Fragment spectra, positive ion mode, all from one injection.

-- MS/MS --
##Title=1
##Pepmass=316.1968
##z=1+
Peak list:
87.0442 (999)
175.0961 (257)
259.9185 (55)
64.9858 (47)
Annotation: Best ion formula, uncertain: C12H30NO8+. Another ion of the same compound would help confirm this. Elutes at 1.5 min.
Peaks: 87.0442 = C4H7O2+

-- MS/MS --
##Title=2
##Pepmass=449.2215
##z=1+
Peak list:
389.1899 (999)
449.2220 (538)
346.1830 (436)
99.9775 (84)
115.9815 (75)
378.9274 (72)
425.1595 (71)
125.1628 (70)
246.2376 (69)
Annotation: Best ion formula, uncertain: C22H33N4O4S+. Elutes at 1.7 min.
Peaks: 346.1830 = C20H28NO2S+ | 389.1899 = C21H29N2O3S+ loss of CH4N2O | 449.2220 = C22H33N4O4S+ precursor
Structure candidates, most likely first: lafutidine, O=C(C[S+]([O-])Cc1ccco1)NCC=CCOc1cc(CN2CCCCC2)ccn1 as [M+NH4]+: 24% | O=C(O)COC1CCN(CC2CC(c3ccc(C=NN4CCSCC4)cc3)NO2)CC1 as [M+H]+: 3% | not listed: 73%

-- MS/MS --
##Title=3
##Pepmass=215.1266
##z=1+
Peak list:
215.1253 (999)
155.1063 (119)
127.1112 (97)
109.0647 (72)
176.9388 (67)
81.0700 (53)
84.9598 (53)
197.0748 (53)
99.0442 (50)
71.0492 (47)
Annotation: Reads as inorganic or metal-containing ion. A better scan would help confirm this. Elutes at 1.9 min.

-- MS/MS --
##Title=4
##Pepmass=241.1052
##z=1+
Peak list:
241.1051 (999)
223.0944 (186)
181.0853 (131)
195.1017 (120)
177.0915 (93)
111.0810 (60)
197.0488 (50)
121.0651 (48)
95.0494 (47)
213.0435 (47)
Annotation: Best ion formula, uncertain: C10H18NaO5+. A better scan would help confirm this. Elutes at 1.4 min.
Peaks: 95.0494 = C6H7O+ | 111.0810 = C7H11O+ | 121.0651 = C8H9O+ | 181.0853 = C10H13O3+ loss of H5NaO2 | 223.0944 = C10H16NaO4+ loss of H2O | 241.1051 = C10H18NaO5+ precursor

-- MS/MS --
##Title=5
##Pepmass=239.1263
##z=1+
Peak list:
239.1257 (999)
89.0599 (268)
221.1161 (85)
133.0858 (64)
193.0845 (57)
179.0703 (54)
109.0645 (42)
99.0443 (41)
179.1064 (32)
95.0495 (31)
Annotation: Best ion formula, uncertain: C11H20NaO4+. Elutes at 1.5 min.
Peaks: 89.0599 = C4H9O2+ | 95.0495 = C6H7O+ | 99.0443 = C5H7O2+ | 109.0645 = C7H9O+ | 133.0858 = C6H13O3+ | 179.1064 = C11H15O2+ loss of H5NaO2 | 193.0845 = C9H14NaO3+ loss of C2H6O | 239.1257 = C11H20NaO4+ precursor

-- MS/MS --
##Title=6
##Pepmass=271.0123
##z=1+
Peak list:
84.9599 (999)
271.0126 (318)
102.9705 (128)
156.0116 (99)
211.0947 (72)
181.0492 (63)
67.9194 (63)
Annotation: Reads as inorganic or metal-containing ion. Elutes at 1.6 min.

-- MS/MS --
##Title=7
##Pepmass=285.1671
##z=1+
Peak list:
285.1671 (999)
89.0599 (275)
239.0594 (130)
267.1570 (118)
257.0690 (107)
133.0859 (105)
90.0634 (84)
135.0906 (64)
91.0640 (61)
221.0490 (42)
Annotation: Best ion formula, uncertain: C13H26NaO5+. Elutes at 1.3 min.
Peaks: 89.0599 = C4H9O2+ | 133.0859 = C6H13O3+ | 267.1570 = C13H24NaO4+ loss of H2O | 285.1671 = C13H26NaO5+ precursor

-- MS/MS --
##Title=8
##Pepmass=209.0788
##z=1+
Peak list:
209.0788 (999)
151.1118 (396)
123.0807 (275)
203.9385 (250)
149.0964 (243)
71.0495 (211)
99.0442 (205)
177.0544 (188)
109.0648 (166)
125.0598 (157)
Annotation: Best ion formula, uncertain: C9H14NaO4+. Elutes at 1.5 min.
Peaks: 71.0495 = C4H7O+ | 99.0442 = C5H7O2+ | 109.0648 = C7H9O+ | 123.0807 = C8H11O+ loss of CH3NaO3 | 125.0598 = C7H9O2+ loss of C2H5NaO2 | 209.0788 = C9H14NaO4+ precursor

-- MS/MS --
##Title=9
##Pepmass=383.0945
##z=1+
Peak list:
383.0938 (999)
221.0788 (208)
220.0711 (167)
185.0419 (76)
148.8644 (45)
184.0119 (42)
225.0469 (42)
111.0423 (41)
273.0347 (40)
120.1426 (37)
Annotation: Best ion formula, uncertain: C15H20NaO10+. A better scan would help confirm this. Elutes at 1.4 min.
Peaks: 111.0423 = C4H8NaO2+ | 185.0419 = C6H10NaO5+ | 220.0711 = C10H13NaO4+• | 221.0788 = C10H14NaO4+ | 383.0938 = C15H20NaO10+ precursor

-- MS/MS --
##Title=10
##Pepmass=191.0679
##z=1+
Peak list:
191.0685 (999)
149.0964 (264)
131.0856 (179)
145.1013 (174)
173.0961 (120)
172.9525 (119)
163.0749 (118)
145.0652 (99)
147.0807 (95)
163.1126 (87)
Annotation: No formula scored well. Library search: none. Elutes at 1.3 min.

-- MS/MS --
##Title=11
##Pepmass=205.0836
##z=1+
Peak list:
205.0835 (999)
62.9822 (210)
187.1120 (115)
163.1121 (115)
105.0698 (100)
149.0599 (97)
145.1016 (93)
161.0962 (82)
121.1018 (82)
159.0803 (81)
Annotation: The ion is C10H14NaO3+. Another ion of the same compound would help confirm this. Elutes at 1.7 min.

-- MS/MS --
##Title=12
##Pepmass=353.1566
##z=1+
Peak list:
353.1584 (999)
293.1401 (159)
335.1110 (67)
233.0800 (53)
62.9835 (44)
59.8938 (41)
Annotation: Best ion formula, uncertain: C16H26NaO7+. A better scan would help confirm this. Elutes at 1.9 min.

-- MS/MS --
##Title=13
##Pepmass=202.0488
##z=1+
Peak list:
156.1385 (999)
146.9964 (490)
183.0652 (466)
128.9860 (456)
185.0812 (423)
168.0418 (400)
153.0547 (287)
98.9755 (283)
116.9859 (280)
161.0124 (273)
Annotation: By mass alone: 153.0547 C8H9O3+. No formula scored well. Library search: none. Elutes at 1.7 min.

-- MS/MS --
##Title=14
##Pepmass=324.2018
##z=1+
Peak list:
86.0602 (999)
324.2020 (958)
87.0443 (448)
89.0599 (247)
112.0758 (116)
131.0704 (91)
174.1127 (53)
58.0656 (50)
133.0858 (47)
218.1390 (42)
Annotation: Best ion formula, uncertain: C14H30NO7+. Elutes at 1.9 min.
Peaks: 58.0656 = C3H8N+ | 86.0602 = C4H8NO+ | 87.0443 = C4H7O2+ | 89.0599 = C4H9O2+ | 112.0758 = C6H10NO+ | 131.0704 = C6H11O3+ | 133.0858 = C6H13O3+ | 174.1127 = C8H16NO3+ | 218.1390 = C10H20NO4+ | 324.2020 = C14H30NO7+ precursor
Structure candidates for C14H29NO7 [M+H]+, most likely first: CC(=O)NCCOCCOCCOCCOCCOCCO: 21% | NCCCC(=O)OCCOCCOCCOCCOCCO (in silico): 7% | CC(=O)OCCOCCOCCOCCOCCOCCN: 4% | not listed: 68%

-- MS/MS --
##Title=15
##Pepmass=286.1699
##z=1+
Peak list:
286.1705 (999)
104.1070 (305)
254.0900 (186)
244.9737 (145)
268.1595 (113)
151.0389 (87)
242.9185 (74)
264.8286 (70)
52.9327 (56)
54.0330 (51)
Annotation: Mass differences fit H2O to 268.1595. By mass alone: 104.1070 C5H14NO+. Often a marker: 104.1070 (choline); isomers are possible. No formula scored well. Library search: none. Elutes at 1.7 min.

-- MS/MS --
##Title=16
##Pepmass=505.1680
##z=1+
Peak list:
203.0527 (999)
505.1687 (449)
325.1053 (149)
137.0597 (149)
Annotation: Tentatively Hovetrichoside A, COc1cc(C(CO)C(OC2OC(CO)C(O)C(O)C2O)c2ccc(O)c(OC)c2)ccc1O or a related isomer (C23H30O11, [M+Na]+). Likely class: Stilbenes. Elutes at 1.7 min.
Peaks: 137.0597 = C8H9O2+ | 203.0527 = C6H12NaO6+ | 325.1053 = C17H18NaO5+ | 505.1687 = C23H30NaO11+ precursor
Structure candidates for C23H30O11 [M+Na]+, most likely first: Hovetrichoside A, COc1cc(C(CO)C(OC2OC(CO)C(O)C(O)C2O)c2ccc(O)c(OC)c2)ccc1O: 60% | not listed: 40%

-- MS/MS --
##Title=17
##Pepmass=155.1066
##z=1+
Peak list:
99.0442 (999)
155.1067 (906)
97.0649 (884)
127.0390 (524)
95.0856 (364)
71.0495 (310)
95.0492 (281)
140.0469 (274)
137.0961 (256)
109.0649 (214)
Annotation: Ion C9H15O2+, likely [M+H]+ of C9H14O2; structure open. Elutes at 1.3 min.
Peaks: 71.0495 = C4H7O+ loss of C5H8O | 95.0492 = C6H7O+ loss of C3H8O | 95.0856 = C7H11+ loss of C2H4O2 | 97.0649 = C6H9O+ loss of C3H6O | 99.0442 = C5H7O2+ loss of C4H8 | 109.0649 = C7H9O+ loss of C2H6O | 137.0961 = C9H13O+ loss of H2O | 155.1067 = C9H15O2+ precursor

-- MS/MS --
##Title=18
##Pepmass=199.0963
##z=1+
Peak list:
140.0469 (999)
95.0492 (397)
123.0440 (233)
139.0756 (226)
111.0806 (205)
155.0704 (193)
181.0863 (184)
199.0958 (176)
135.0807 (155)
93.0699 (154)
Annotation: Ion C10H15O4+, likely [M+H]+ of C10H14O4; structure open. A better scan would help confirm this. Elutes at 1.4 min.
Peaks: 93.0699 = C7H9+ | 95.0492 = C6H7O+ | 111.0806 = C7H11O+ loss of C3H4O3 | 123.0440 = C7H7O2+ loss of C3H8O2 | 135.0807 = C9H11O+ loss of CH2O2 + H2O | 139.0756 = C8H11O2+ loss of C2H4O2 | 140.0469 = C7H8O3+• | 155.0704 = C8H11O3+ loss of C2H4O | 181.0863 = C10H13O3+ loss of H2O | 199.0958 = C10H15O4+ precursor

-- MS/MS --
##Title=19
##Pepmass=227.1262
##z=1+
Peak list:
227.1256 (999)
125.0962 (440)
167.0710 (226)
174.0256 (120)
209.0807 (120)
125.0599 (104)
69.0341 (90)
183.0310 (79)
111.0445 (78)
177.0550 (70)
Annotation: By mass alone: 167.0710 C9H11O3+, 125.0962 C8H13O+, 125.0599 C7H9O2+. No formula scored well. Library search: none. Elutes at 1.4 min.

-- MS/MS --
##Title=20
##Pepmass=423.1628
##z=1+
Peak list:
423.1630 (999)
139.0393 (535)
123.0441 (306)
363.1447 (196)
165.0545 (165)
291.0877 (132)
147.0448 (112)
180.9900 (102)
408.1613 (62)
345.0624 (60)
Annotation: By mass alone: 139.0393 C7H7O3+, 123.0441 C7H7O2+. No formula scored well. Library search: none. Elutes at 1.6 min.

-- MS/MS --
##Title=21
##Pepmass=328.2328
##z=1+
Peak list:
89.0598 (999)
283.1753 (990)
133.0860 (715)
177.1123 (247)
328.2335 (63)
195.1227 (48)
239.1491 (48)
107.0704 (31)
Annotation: Tentatively CCOCCOCCOCCOCCOCCOCCO (C14H30O7, [M+NH4]+). Likely class: Organooxygen compounds. Elutes at 1.5 min.
Peaks: 89.0598 = C4H9O2+ | 133.0860 = C6H13O3+ | 177.1123 = C8H17O4+ | 195.1227 = C8H19O5+ | 239.1491 = C10H23O6+ loss of C4H11NO | 283.1753 = C12H27O7+ loss of C2H7N | 328.2335 = C14H34NO7+ precursor
Structure candidates for C14H30O7 [M+NH4]+, most likely first: CCOCCOCCOCCOCCOCCOCCO: 63% | not listed: 37%

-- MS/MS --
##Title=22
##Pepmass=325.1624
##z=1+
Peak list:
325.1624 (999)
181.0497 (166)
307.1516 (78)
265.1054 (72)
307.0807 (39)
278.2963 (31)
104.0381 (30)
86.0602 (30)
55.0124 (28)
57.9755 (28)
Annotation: Best ion formula, uncertain: C15H26NaO6+. A better scan would help confirm this. Elutes at 1.4 min.

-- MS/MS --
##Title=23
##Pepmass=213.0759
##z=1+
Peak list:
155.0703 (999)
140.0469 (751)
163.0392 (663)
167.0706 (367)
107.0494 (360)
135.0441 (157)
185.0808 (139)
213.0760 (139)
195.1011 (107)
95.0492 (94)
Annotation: [M+H]+ of C10H12O5, probably Danielone, COc1cc(C(=O)CO)cc(OC)c1O. Likely class: Organooxygen compounds. Elutes at 1.8 min.
Peaks: 95.0492 = C6H7O+ | 107.0494 = C7H7O+ | 135.0441 = C8H7O2+ methylenedioxybenzyl or methoxybenzoyl | 140.0469 = C7H8O3+• | 155.0703 = C8H11O3+ (*c1cc(OC)c(O)c(OC)c1) | 163.0392 = C9H7O3+ loss of CH6O2 | 167.0706 = C9H11O3+ loss of CH2O2 | 185.0808 = C9H13O4+ loss of CO | 213.0760 = C10H13O5+ precursor
Structure candidates for C10H12O5 [M+H]+, most likely first: Danielone, COc1cc(C(=O)CO)cc(OC)c1O: 73% | not listed: 27%

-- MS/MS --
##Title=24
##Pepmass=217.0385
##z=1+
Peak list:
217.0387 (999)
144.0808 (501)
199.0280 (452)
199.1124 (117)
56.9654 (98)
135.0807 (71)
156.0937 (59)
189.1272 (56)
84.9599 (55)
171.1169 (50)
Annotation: Mass differences fit H2O to 199.0280. No formula scored well. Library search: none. Elutes at 1.5 min.

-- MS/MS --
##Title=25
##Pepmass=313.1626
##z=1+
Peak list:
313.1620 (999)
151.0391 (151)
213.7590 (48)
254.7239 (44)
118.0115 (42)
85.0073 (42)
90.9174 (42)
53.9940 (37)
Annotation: Best ion formula, uncertain: C14H26NaO6+. A better scan would help confirm this. Elutes at 1.6 min.

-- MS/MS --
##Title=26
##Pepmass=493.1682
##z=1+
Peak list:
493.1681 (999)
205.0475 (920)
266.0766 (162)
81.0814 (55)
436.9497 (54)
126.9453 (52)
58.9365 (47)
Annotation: Ion C22H30NaO11+, likely [M+Na]+ of C22H30O11; structure open. A better scan would help confirm this. Elutes at 1.8 min.
Peaks: 205.0475 = C9H10NaO4+ | 266.0766 = C11H15NaO6+• | 493.1681 = C22H30NaO11+ precursor
Structure candidates for C22H30O11 [M+Na]+, most likely first: COc1cc(C(O)C(CO)Oc2c(OC)cc(C(O)C(O)CO)cc2OC)cc(OC)c1O (in silico): 16% | not listed: 84%

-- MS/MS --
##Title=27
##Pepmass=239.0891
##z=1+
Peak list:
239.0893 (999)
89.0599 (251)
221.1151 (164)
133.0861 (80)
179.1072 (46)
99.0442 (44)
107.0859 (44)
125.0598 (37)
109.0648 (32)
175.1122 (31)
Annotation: Ion C10H16NaO5+, likely [M+Na]+ of C10H16O5; structure open. Elutes at 1.9 min.
Peaks: 89.0599 = C4H9O2+ | 99.0442 = C5H7O2+ | 107.0859 = C8H11+ | 109.0648 = C7H9O+ | 125.0598 = C7H9O2+ | 133.0861 = C6H13O3+ | 239.0893 = C10H16NaO5+ precursor

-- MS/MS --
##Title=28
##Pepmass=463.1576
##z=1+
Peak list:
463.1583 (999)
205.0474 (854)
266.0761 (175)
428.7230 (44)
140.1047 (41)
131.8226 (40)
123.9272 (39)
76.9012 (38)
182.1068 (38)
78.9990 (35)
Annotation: Best ion formula, uncertain: C21H28NaO10+. Elutes at 1.6 min.
Peaks: 205.0474 = C9H10NaO4+ | 266.0761 = C11H15NaO6+• | 463.1583 = C21H28NaO10+ precursor

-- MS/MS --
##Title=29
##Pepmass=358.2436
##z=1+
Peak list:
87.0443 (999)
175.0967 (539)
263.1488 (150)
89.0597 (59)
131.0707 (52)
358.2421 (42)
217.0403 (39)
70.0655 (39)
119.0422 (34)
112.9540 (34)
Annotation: By mass alone: 131.0707 C6H11O3+, 89.0597 C4H9O2+, 87.0443 C4H7O2+. No formula scored well. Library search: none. Elutes at 1.8 min.

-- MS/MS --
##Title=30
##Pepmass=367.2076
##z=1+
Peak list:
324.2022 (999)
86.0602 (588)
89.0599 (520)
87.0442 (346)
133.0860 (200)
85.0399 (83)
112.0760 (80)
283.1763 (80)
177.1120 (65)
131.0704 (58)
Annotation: Mass differences fit HNCO to 324.2022. By mass alone: 133.0860 C6H13O3+, 131.0704 C6H11O3+, 112.0760 C6H10NO+, 89.0599 C4H9O2+, 87.0442 C4H7O2+, 86.0602 C4H8NO+, 85.0399 C3H5N2O+. Often a marker: 133.0860 (polyethylene glycol unit), 89.0599 (polyethylene glycol unit); isomers are possible. Formula candidates: C15H31N2O8+ (98% of fragment height). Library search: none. Elutes at 1.9 min.

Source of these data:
Species: Homo sapiens
Acquired on: Q Exactive
Preparation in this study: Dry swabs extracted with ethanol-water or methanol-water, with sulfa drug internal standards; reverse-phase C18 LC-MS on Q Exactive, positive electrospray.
Clinical group: Staphylococcus aureus device infection
Extract: methanol-water (4:1)
Time: day 16
Treatment: bacteriophage therapy with antibiotics
Material: saliva swab
Method: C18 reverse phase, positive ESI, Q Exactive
Project: Bacteriophage
Tags: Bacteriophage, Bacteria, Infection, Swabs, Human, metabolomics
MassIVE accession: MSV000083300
